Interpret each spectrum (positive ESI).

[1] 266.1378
{71.0858/31 = C5H11+ (loss of C9H9NO4) | 96.0443/29 = C5H6NO+ (loss of C9H14O3) | 99.0804/17 = C6H11O+ (loss of C8H9NO3) | 199.0639/6 | 217.0747/5 | 222.1499/4 | 243.0537/10 | 248.1275/12 = C14H18NO3+ (loss of H2O) | 261.0632/3 | 266.1382/100 = C14H20NO4+ (precursor)}
Tentative composition C14H20NO4+. A better scan would help confirm this. Confidence 0.75. RT = 3.0 min

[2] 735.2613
{117.9766/2 | 170.0081/2 | 175.0365/100 = C8H8NaO3+ | 176.0390/2 | 189.0521/7 = C9H10NaO3+ | 219.0627/10 = C10H12NaO4+ | 355.1145/2 | 385.1264/16 = C19H22NaO7+ | 399.1401/8 = C20H24NaO7+ | 735.2625/10 = C37H44NaO14+ (precursor)}
Tentative composition C37H44NaO14+. Confidence 0.66. RT = 2.9 min.
Possible structures for C37H44O14 [M+Na]+ (probability): COc1cc(C(O)C(CO)Oc2ccc(C(O)C(CO)Oc3ccc(C(O)C(CO)c4ccc(O)c(OC)c4)cc3OC)cc2OC)ccc1O: 13% | not listed: 87%

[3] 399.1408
{70.8999/1 | 75.9308/1 | 202.0599/23 = C10H11NaO3+• | 203.0660/1 | 235.0958/1 | 381.1904/4 | 399.1417/100 = C20H24NaO7+ (precursor)}
Tentative composition C20H24NaO7+. Confidence 0.84. RT = 3.0 min.
Possible structures for C20H24O7 [M+Na]+ (probability): COc1cc(C(O)C(CO)Oc2ccc(CC=CO)cc2OC)ccc1O: 9% | COc1cc(C(O)C(CO)Oc2ccc(C=CCO)cc2OC)ccc1O: 6% | CC=Cc1cc(O)c(OC(C)C(O)c2cc(O)c(O)c(OC)c2)c(OC)c1 (in silico): 5% | COc1cc(C=CCO)ccc1OC(C)C(O)c1cc(O)c(O)c(OC)c1 (in silico): 3% | not listed: 77%

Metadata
MS platform: Q Exactive
Preparation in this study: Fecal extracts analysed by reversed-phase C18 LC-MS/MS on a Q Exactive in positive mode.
Run type: medium control
Title: ONR Primary - Rat - fecal
Keywords: ONR, Stool, metabolomics, sleep, GNPS
Accession: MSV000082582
